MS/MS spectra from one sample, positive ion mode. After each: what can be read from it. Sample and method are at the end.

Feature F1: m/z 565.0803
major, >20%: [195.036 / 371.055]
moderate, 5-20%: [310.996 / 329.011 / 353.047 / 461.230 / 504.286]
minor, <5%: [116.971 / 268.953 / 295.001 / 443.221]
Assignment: Tentative formulas, best first: C16H27N2O16P2+ 0.09. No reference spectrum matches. Retention 175 s.

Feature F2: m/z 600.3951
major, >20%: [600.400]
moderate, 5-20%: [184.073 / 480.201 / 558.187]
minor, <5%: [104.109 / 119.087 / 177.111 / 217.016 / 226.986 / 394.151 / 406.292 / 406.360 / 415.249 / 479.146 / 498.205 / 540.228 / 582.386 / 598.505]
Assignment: Precursor loses H2O to 582.386. Low-mass fragments fit 119.087 C9H11+. No formula scored well. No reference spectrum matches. Retention 148 s.

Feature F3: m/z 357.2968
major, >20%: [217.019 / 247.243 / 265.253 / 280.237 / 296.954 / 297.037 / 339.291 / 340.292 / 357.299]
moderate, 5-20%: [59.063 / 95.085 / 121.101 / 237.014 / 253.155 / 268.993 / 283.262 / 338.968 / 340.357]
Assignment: Composition C21H41O4+; not identified further. Retention 181 s.

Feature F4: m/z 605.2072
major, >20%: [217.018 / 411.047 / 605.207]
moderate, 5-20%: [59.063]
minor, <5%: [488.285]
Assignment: Tentative formulas, best first: C30H34N2NaO10+ 0.11. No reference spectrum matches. Retention 144 s.

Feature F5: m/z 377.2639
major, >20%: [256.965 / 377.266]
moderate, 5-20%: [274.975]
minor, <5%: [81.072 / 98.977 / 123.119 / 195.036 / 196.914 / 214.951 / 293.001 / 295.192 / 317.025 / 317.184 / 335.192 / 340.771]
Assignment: Composition C21H38NaO4+; not identified further. This ion alone may not settle the call. Retention 141 s.

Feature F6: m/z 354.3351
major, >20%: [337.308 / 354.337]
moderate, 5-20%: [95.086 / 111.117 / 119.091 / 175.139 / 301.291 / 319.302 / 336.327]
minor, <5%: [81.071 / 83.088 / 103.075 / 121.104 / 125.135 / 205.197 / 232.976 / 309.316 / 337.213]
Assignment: Composition C22H44NO2+; not identified further. Retention 153 s.

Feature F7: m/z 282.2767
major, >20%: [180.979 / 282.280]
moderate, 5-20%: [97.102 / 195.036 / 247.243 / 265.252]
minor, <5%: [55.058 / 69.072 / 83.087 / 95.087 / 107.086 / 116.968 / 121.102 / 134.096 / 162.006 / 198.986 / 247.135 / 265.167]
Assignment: Composition C18H36NO+; not identified further. A better scan would help confirm this. Retention 179 s.

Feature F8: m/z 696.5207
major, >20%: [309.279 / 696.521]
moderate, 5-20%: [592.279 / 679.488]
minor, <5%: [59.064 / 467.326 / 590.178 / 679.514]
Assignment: Tentatively CCCCCCCCC=CCCCCCCCC(=O)OCCOCCOCCOCCOCCOCCOCCOCCOCCO or a related isomer (C36H70O11, [M+NH4]+). A better scan would help confirm this. Retention 175 s.
Ranked candidates for C36H70O11 [M+NH4]+: CCCCCCCCC=CCCCCCCCC(=O)OCCOCCOCCOCCOCCOCCOCCOCCOCCO: 0.57 | not listed: 0.43
Fragment ions: m/z 309.279 C20H37O2+ | m/z 696.521 C36H74NO11+ (precursor)

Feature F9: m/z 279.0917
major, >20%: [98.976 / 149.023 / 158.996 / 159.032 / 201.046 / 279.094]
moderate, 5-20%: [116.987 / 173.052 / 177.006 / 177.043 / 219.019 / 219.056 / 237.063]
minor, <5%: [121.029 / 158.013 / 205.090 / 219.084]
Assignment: Composition C18H16OP+; not identified further. Much of the strong signal is not assigned to this ion. Retention 155 s.

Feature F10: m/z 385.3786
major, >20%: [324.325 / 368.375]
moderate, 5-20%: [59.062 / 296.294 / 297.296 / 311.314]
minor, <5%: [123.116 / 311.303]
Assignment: Tentative formulas, best first: C23H49N2O2+ 0.11. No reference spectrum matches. Retention 161 s.

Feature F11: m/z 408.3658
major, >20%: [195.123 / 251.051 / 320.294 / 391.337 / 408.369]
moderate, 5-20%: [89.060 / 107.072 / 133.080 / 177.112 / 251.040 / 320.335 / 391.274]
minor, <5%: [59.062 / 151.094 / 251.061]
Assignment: Composition C22H50NO5+; not identified further. A better scan would help confirm this. Retention 161 s.

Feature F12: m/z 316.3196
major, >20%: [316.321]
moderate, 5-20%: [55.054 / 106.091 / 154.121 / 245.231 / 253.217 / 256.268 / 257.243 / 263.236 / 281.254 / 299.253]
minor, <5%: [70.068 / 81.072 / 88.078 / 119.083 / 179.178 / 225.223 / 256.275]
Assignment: Best ion formula, uncertain: C19H42NO2+. This spectrum alone may not be enough to confirm it. Retention 156 s.

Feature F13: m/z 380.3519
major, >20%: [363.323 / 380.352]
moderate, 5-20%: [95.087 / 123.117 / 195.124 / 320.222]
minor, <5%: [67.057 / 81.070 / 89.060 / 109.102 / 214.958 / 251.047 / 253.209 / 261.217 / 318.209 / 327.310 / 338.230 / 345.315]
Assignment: Best ion formula, uncertain: C24H46NO2+. A better scan would help confirm this. Retention 171 s.

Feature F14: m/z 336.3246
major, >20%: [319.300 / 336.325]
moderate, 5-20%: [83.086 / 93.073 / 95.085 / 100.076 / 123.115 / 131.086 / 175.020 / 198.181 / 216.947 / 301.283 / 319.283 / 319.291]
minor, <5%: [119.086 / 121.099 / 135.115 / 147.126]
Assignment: Composition C22H42NO+; not identified further. Retention 160 s.

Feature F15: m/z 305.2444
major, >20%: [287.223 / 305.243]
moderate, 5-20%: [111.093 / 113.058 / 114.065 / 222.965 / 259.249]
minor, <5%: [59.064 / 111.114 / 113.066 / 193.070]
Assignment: Best ion formula, uncertain: C18H34NaO2+. This ion alone may not settle the call. Retention 153 s.

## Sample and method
Sample origin: Mus musculus
Run details: health: control; genotype: db/m control; method: positive ion mode; material: Sciatic Nerve
Data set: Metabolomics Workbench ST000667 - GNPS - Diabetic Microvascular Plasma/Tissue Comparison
